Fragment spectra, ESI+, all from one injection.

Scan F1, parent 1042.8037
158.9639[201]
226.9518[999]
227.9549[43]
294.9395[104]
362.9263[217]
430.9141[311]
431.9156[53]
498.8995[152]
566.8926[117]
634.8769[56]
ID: Reads as salt cluster ion (C15H13O28F3Na15+). RT = 9.6 min

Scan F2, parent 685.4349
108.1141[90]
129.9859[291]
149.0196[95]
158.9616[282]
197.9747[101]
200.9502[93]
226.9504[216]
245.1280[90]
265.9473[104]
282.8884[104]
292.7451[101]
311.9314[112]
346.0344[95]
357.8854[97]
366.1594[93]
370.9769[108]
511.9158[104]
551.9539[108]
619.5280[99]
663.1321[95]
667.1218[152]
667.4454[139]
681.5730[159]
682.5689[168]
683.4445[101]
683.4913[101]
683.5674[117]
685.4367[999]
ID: Best ion formula, uncertain: C42H63NaO4P+. Another ion of the same compound would help confirm this. Some main peaks are unassigned, so the spectrum may be mixed. RT = 8.6 min

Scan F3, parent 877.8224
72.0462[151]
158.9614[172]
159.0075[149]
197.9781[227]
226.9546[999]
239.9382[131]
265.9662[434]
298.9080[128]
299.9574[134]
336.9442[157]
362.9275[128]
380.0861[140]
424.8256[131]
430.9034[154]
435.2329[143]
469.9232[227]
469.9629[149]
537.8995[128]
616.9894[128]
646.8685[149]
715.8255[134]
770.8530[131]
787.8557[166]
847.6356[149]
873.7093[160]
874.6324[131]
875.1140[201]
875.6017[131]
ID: Best ion formula, uncertain: C56H109O6+. Some main peaks are unassigned, so the spectrum may be mixed. RT = 9.2 min

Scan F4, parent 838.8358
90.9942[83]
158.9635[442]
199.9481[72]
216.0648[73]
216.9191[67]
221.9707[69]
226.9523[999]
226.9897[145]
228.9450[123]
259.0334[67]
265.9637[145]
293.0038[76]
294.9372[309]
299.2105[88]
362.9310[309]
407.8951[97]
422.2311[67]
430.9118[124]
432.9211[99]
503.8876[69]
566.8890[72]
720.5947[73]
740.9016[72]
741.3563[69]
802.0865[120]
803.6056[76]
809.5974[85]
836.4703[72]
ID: Reads as salt cluster ion (C12H8O20F6Na11+). This scan alone may not settle the call. RT = 9.5 min

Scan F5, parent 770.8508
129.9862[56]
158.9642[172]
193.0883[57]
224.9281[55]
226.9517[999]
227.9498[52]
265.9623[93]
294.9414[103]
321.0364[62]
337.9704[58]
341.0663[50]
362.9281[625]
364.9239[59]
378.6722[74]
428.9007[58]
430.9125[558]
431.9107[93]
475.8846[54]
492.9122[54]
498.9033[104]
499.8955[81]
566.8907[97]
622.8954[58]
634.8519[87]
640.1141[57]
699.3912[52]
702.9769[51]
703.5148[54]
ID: Reads as salt cluster ion (C11H7O18F6Na10+). RT = 9.5 min

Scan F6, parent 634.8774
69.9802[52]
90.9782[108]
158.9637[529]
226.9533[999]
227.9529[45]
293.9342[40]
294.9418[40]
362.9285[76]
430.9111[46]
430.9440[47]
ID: Reads as inorganic or metal-containing ion. RT = 9.6 min

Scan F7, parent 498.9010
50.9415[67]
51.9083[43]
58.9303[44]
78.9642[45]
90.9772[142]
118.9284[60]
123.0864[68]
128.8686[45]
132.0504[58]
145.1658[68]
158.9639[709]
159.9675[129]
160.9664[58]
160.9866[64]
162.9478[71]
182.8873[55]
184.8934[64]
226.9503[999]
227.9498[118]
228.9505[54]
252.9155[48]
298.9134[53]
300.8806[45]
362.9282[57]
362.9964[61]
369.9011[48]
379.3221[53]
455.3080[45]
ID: Reads as inorganic or metal-containing ion. RT = 9.7 min

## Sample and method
Study organism: Homo sapiens
Mass spectrometer: maXis
Preparation in this study: Swabs of laptop surface extracted and analysed by LC-MS/MS on a Bruker maXis instrument.
Study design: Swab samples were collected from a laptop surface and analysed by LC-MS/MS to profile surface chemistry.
Material: laptop surface swab
Setting: laptop surface
Reinjection: yes
Title: laptop v3
